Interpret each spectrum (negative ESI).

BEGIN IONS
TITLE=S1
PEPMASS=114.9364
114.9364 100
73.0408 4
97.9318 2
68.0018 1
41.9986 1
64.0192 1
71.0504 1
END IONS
No annotation. It comes off at 1.5 min. Energy setting: 77.

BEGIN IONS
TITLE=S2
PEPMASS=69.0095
69.0095 100 precursor
41.9986 16 CNO- loss of HCN
41.0145 12
51.0069 3
40.0067 2
67.3921 1
END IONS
Likely formula C2H2N2O ([M-H]-, ion C2HN2O-). (p = 0.98). It comes off at 1.5 min. Energy setting: 77.

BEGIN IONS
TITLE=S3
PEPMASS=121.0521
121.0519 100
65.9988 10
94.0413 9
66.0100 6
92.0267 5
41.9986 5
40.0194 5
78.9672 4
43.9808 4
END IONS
Best ion formula, uncertain: C5H5N4-. It comes off at 1.6 min. Energy setting: 77.

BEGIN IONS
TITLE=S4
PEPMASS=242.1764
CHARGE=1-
59.0140 100 C2H3O2-
242.1770 92 precursor
225.1495 73 C13H21O3- loss of NH3
181.1605 65 C12H21O- loss of CH3NO2
238.8247 25
120.8867 23
51.9546 22
106.0413 21
END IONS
Likely formula C13H25NO3 ([M-H]-, ion C13H24NO3-). (p = 0.78) The spectrum may be mixed. It comes off at 1.6 min. Energy setting: 77.

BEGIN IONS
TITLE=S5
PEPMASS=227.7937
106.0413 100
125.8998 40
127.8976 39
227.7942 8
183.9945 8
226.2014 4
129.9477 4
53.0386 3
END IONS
Likely inorganic or metal-containing ion. (p = 0.80) The spectrum may be mixed. It comes off at 1.8 min. Energy setting: 77.

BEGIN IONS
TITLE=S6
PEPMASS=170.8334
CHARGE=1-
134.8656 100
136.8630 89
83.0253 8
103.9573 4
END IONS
Likely inorganic or metal-containing ion. (p = 0.65). It comes off at 1.8 min. Energy setting: 77.

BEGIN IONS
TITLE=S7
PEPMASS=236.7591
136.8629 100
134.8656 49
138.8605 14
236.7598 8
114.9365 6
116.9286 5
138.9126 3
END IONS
Likely inorganic or metal-containing ion. (p = 0.80). It comes off at 1.8 min. Energy setting: 77.

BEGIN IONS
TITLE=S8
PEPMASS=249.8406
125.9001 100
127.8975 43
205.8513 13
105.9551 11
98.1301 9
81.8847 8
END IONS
Likely inorganic or metal-containing ion. (p = 0.80). It comes off at 1.9 min. Energy setting: 77.

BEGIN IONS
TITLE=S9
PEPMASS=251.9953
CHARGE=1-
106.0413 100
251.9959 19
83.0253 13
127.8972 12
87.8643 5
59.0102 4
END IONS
Not annotated. It comes off at 1.9 min. Energy setting: 77.

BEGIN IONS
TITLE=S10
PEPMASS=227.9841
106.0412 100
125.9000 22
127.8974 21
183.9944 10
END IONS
Neutral losses: CO2 to 183.9944. It comes off at 2.0 min. Energy setting: 77.

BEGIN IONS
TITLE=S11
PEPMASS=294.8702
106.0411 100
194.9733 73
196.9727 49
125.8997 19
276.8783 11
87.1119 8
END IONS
Likely inorganic or metal-containing ion. (p = 0.80). It comes off at 2.0 min. Energy setting: 77.

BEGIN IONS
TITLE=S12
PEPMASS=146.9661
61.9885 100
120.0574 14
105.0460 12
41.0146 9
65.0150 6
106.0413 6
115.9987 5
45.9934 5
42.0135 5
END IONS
No confident match or formula. It comes off at 2.0 min. Energy setting: 77.

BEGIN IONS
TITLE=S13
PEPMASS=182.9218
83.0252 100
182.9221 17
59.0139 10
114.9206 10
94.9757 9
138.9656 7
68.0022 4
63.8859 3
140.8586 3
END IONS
No annotation. It comes off at 2.1 min. Energy setting: 77.

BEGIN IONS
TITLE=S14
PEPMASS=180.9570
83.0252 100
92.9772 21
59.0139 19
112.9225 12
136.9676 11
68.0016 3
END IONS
Formula candidates: C4H3Cl2N2O2- (score 0.42, explains 60%). The spectrum may be mixed. It comes off at 2.1 min. Energy setting: 77.

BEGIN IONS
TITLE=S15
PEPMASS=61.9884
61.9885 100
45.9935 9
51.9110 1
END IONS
Composition NO3-; not identified further. Possibly formed in the source. It comes off at 2.2 min. Energy setting: 77.

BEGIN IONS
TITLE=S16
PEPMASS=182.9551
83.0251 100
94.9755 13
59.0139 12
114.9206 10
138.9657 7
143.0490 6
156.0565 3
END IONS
Unknown. The spectrum may be mixed. It comes off at 2.2 min. Energy setting: 77.

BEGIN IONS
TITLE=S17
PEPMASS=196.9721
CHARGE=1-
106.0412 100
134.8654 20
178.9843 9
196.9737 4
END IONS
Likely inorganic or metal-containing ion. (p = 0.80). It comes off at 2.2 min. Energy setting: 77.

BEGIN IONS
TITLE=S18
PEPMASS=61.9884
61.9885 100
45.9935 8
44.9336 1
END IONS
Composition NO3-; not identified further. Possibly formed in the source. It comes off at 2.3 min. Energy setting: 77.

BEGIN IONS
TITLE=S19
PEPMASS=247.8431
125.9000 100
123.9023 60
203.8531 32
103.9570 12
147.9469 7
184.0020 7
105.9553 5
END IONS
Likely inorganic or metal-containing ion. (p = 0.80). It comes off at 2.3 min. Energy setting: 77.

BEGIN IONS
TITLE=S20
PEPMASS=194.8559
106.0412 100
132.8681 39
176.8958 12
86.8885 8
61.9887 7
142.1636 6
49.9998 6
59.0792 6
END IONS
Likely inorganic or metal-containing ion. A better scan would help confirm this. (p = 0.75) The spectrum may be mixed. It comes off at 2.4 min. Energy setting: 77.

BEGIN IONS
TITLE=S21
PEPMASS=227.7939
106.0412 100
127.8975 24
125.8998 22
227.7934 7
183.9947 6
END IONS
Likely inorganic or metal-containing ion. (p = 0.80) The spectrum may be mixed. It comes off at 2.5 min. Energy setting: 77.

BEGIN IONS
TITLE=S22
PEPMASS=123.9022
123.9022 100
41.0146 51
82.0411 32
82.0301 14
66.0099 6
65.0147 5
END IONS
No annotation. The spectrum may be mixed. It comes off at 2.5 min. Energy setting: 77.

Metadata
Mass spectrometer: Thermo Orbitrap Exploris 240
Run type: blank
Sample metadata: material: Bacterial cells
Dataset: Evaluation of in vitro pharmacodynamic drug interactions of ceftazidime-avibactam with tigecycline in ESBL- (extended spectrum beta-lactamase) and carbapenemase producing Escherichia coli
